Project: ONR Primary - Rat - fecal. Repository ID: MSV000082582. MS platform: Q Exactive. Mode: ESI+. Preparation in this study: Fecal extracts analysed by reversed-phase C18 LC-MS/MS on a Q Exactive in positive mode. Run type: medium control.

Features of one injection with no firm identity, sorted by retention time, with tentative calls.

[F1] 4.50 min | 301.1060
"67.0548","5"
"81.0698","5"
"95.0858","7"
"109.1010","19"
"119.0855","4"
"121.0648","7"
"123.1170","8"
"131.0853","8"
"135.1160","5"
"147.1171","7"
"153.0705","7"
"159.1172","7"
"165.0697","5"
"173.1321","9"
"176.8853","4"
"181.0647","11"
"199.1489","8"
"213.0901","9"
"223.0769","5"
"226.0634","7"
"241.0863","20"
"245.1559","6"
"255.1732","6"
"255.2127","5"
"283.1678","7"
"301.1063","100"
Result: Ion formula probably C17H17O5+.

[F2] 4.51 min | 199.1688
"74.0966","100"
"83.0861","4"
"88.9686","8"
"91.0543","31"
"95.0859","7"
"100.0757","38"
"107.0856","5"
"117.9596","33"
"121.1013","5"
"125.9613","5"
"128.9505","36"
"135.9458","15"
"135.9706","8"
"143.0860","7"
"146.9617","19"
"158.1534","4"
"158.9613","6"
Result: Likely formula C12H22O2 ([M+H]+, ion C12H23O2+). Some main peaks are unassigned, so the spectrum may be mixed.

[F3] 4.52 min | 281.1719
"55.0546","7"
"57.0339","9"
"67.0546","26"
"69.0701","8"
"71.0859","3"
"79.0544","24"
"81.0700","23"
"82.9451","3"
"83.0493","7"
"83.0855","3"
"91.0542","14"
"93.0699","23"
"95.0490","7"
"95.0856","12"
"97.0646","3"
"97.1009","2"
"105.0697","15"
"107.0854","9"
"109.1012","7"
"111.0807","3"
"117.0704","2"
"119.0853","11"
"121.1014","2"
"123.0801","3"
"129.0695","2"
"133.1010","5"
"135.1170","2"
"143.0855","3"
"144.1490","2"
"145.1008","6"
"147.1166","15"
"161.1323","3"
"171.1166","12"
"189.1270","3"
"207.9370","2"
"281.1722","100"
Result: Ion formula probably C14H26NaO4+. This spectrum alone may not be enough to confirm it.
Assigned peaks: 281.1722 = C14H26NaO4+ precursor; 189.1270 = C13H17O+ (CH9NaO3 lost); 171.1166 = C13H15+; 161.1323 = C12H17+; 147.1166 = C11H15+; 145.1008 = C11H13+; 143.0855 = C11H11+; 135.1170 = C10H15+; 133.1010 = C10H13+; 129.0695 = C10H9+; 123.0801 = C8H11O+; 121.1014 = C9H13+; 119.0853 = C9H11+; 117.0704 = C9H9+; 111.0807 = C7H11O+; 109.1012 = C8H13+; 107.0854 = C8H11+; 105.0697 = C8H9+; 97.1009 = C7H13+; 97.0646 = C6H9O+; 95.0856 = C7H11+; 95.0490 = C6H7O+; 93.0699 = C7H9+; 91.0542 = C7H7+; 83.0855 = C6H11+; 83.0493 = C5H7O+; 81.0700 = C6H9+; 79.0544 = C6H7+; 71.0859 = C5H11+; 69.0701 = C5H9+; 67.0546 = C5H7+; 57.0339 = C3H5O+; 55.0546 = C4H7+

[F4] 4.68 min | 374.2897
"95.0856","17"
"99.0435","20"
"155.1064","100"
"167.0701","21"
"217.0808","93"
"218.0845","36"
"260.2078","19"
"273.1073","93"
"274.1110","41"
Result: Ion formula probably C20H40NO5+.

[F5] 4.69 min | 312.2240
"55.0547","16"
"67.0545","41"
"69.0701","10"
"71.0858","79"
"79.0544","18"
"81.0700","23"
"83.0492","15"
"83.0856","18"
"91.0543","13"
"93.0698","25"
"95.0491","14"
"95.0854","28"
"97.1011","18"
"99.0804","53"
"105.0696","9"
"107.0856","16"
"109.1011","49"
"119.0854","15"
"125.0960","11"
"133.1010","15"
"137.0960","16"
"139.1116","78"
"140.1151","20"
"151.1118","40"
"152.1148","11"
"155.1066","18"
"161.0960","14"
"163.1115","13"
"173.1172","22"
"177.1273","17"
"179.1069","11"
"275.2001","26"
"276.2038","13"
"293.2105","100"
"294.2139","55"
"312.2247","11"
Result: Ion formula probably C18H31O4+. What was isolated is the M+1 isotope of that ion.

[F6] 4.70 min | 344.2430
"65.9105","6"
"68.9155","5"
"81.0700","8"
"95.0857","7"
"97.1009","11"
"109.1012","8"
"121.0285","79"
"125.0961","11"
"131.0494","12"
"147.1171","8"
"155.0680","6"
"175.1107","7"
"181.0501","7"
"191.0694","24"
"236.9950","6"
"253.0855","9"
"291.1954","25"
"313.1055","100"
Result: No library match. No formula scored well. By mass alone: 125.0961 C8H13O+, 109.1012 C8H13+, 97.1009 C7H13+, 95.0857 C7H11+, 81.0700 C6H9+.

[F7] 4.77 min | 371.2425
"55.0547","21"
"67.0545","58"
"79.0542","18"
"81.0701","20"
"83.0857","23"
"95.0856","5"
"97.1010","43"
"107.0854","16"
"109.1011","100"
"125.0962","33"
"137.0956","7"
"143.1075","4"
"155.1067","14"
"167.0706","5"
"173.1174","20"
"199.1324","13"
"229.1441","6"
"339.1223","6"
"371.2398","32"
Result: Likely formula C20H34O6 ([M+H]+, ion C20H35O6+).
Assigned peaks: 371.2398 = C20H35O6+ precursor; 229.1441 = C12H21O4+; 199.1324 = C11H19O3+; 173.1174 = C9H17O3+; 167.0706 = C9H11O3+; 155.1067 = C9H15O2+; 143.1075 = C8H15O2+; 137.0956 = C9H13O+; 125.0962 = C8H13O+; 109.1011 = C8H13+; 107.0854 = C8H11+; 97.1010 = C7H13+; 95.0856 = C7H11+; 83.0857 = C6H11+; 81.0701 = C6H9+; 79.0542 = C6H7+; 67.0545 = C5H7+; 55.0547 = C4H7+

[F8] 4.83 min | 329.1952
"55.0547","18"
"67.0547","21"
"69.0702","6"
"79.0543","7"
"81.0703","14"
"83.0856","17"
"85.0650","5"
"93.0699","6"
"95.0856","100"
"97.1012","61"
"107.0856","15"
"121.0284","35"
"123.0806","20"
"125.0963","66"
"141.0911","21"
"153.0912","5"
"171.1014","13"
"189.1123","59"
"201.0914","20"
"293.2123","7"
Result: Likely formula C17H28O6 ([M+H]+, ion C17H29O6+).
Assigned peaks: 189.1123 = C9H17O4+; 171.1014 = C9H15O3+; 153.0912 = C9H13O2+; 141.0911 = C8H13O2+; 125.0963 = C8H13O+; 123.0806 = C8H11O+; 121.0284 = C7H5O2+; 107.0856 = C8H11+; 97.1012 = C7H13+; 95.0856 = C7H11+; 93.0699 = C7H9+; 85.0650 = C5H9O+; 83.0856 = C6H11+; 81.0703 = C6H9+; 79.0543 = C6H7+; 69.0702 = C5H9+; 67.0547 = C5H7+; 55.0547 = C4H7+

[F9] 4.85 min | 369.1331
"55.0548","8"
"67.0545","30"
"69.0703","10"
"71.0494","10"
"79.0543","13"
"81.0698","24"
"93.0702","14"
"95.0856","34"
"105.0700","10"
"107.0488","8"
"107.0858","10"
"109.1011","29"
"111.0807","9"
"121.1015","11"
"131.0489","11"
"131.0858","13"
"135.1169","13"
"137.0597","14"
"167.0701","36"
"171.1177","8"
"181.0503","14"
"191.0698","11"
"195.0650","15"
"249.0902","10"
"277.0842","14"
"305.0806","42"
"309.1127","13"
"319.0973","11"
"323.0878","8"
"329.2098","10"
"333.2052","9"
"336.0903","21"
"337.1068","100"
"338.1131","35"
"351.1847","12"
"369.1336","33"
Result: Ion formula probably C21H21O6+. A better scan would help confirm this.
Assigned peaks: 369.1336 = C21H21O6+ precursor; 337.1068 = C20H17O5+ (CH4O lost); 319.0973 = C20H15O4+ (CH6O2 lost); 309.1127 = C19H17O4+ (C2H4O2 lost); 305.0806 = C19H13O4+ (C2H8O2 lost); 249.0902 = C17H13O2+; 195.0650 = C10H11O4+; 191.0698 = C11H11O3+; 181.0503 = C9H9O4+; 171.1177 = C13H15+; 167.0701 = C9H11O3+; 137.0597 = C8H9O2+; 135.1169 = C10H15+; 131.0858 = C10H11+; 131.0489 = C9H7O+; 121.1015 = C9H13+; 111.0807 = C7H11O+; 109.1011 = C8H13+; 107.0858 = C8H11+; 107.0488 = C7H7O+; 105.0700 = C8H9+; 95.0856 = C7H11+; 93.0702 = C7H9+; 81.0698 = C6H9+; 79.0543 = C6H7+; 71.0494 = C4H7O+; 69.0703 = C5H9+; 67.0545 = C5H7+; 55.0548 = C4H7+

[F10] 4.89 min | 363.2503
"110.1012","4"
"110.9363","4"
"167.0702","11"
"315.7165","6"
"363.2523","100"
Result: Ion formula probably C20H36NaO4+. Possibly formed in the source.

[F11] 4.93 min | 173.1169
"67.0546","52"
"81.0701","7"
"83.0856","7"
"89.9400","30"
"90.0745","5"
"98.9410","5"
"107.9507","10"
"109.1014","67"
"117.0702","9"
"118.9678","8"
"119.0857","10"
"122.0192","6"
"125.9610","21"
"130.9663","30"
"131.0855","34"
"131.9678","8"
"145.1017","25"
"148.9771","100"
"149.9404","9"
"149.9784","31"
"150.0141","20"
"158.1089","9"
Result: Likely formula C9H16O3 ([M+H]+, ion C9H17O3+). Some main peaks are unassigned, so the spectrum may be mixed.

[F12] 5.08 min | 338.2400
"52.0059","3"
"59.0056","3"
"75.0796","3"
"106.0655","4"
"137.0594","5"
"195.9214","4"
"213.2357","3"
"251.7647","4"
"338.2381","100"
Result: Ion formula probably C20H33O4+. What was isolated is the M+1 isotope of that ion.

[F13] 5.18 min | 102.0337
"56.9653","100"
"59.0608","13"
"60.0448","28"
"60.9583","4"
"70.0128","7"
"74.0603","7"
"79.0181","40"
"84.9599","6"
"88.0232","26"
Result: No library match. No formula scored well.

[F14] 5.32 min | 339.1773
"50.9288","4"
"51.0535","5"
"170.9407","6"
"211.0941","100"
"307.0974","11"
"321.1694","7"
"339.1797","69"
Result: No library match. Candidate ion formulas, none certain: C16H28NaO6+, score 0.32.

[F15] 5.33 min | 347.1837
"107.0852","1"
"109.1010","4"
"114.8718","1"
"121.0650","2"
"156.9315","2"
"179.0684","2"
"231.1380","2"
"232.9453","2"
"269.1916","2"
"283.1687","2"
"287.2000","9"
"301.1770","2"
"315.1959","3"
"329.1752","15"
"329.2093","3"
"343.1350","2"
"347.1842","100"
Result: Ion formula probably C20H27O5+.
Assigned peaks: 347.1842 = C20H27O5+ precursor; 329.1752 = C20H25O4+ (H2O lost); 283.1687 = C19H23O2+ (CH2O2 + H2O lost); 231.1380 = C15H19O2+; 121.0650 = C8H9O+; 109.1010 = C8H13+; 107.0852 = C8H11+

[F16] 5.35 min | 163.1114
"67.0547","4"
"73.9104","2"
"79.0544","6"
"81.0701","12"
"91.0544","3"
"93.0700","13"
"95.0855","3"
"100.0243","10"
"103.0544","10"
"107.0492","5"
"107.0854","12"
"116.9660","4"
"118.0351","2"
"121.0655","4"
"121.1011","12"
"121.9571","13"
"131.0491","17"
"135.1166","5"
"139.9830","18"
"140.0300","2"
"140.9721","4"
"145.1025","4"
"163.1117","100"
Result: Ion formula C11H15O+; adduct and structure open.
Assigned peaks: 163.1117 = C11H15O+ precursor; 135.1166 = C10H15+ (CO lost); 121.1011 = C9H13+ (C2H2O lost); 121.0655 = C8H9O+ (C3H6 lost); 107.0854 = C8H11+ (C3H4O lost); 107.0492 = C7H7O+ (C4H8 lost); 103.0544 = C8H7+ (C3H8O lost); 95.0855 = C7H11+ (C4H4O lost); 93.0700 = C7H9+ (C4H6O lost); 91.0544 = C7H7+ (C4H8O lost); 81.0701 = C6H9+ (C5H6O lost); 79.0544 = C6H7+ (C5H8O lost); 67.0547 = C5H7+ (C6H8O lost)
